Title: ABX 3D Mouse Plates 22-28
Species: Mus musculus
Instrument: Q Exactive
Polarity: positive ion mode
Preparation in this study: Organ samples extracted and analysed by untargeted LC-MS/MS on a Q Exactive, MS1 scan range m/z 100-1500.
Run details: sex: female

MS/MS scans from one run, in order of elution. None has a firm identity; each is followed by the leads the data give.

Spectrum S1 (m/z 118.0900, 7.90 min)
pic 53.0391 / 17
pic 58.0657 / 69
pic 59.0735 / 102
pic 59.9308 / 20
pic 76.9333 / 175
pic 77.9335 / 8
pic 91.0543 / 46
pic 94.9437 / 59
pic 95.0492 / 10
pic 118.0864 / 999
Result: No annotation.

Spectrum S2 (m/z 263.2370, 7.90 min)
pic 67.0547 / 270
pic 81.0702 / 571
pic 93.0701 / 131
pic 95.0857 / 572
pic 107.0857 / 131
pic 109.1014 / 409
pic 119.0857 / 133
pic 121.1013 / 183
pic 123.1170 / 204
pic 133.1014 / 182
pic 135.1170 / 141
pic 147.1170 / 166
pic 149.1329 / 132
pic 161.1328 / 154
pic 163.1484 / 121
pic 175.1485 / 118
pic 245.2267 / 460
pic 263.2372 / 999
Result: Peaks explained: 245.2267 C18H29+, 95.0857 C7H11+, 81.0702 C6H9+. Composition C18H31O+; not identified further. Likely class: Fatty Acyls. Confidence 1.00.

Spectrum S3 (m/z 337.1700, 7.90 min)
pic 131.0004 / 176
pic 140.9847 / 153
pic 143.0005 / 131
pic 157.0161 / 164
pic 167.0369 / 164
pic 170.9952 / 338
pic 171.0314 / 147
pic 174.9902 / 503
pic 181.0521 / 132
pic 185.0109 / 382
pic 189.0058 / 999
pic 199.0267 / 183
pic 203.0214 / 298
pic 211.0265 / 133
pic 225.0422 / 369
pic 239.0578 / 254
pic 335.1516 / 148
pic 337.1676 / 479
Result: Probably not a sample metabolite as such: nickel adduct ion, NiC15H35O2S+. Confidence 0.66.

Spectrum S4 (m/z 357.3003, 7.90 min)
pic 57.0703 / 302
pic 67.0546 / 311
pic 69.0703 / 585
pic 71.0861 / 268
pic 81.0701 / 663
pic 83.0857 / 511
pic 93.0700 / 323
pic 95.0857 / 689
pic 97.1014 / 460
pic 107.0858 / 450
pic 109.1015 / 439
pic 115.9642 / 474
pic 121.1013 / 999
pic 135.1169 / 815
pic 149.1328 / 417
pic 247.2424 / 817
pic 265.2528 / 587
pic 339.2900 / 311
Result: Assigned ions: 247.2424 C18H31+, 135.1169 C10H15+, 121.1013 C9H13+, 95.0857 C7H11+. A weak lead: MG 18:1, C21H40O4, [M+H]+. Confidence 0.51.

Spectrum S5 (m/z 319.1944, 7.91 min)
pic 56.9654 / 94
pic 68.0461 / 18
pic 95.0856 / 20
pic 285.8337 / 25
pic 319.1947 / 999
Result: Probably not a sample metabolite as such: calcium adduct ion, CaC18H31O2+. This scan alone may not settle the call. Confidence 0.74.

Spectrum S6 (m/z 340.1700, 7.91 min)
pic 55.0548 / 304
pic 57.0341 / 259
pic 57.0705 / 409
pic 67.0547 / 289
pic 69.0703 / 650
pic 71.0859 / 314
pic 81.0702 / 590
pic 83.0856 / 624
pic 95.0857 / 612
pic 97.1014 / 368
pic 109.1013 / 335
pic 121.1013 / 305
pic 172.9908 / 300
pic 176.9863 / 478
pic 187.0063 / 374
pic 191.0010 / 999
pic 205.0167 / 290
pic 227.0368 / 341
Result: Low-mass fragments fit 95.0857 C7H11+, 83.0856 C6H11+, 69.0703 C5H9+.

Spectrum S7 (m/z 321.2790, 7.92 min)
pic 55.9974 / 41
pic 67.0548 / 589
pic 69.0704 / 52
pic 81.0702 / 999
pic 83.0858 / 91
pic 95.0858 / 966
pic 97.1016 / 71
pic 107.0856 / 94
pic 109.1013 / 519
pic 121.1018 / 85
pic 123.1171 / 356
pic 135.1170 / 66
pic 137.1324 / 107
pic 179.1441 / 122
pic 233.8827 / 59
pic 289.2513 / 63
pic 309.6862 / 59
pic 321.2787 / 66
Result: Fragment formulas: 95.0858 C7H11+, 81.0702 C6H9+. A weak lead: FA 20:2;O methyl ester, C21H38O3, [M+H-H2O]+. Confidence 0.83.

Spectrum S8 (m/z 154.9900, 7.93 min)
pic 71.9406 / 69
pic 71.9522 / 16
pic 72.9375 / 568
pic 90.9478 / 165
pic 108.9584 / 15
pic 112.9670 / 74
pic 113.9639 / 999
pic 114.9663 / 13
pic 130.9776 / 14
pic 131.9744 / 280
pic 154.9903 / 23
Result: Reads as inorganic or metal-containing ion. Confidence 0.80.
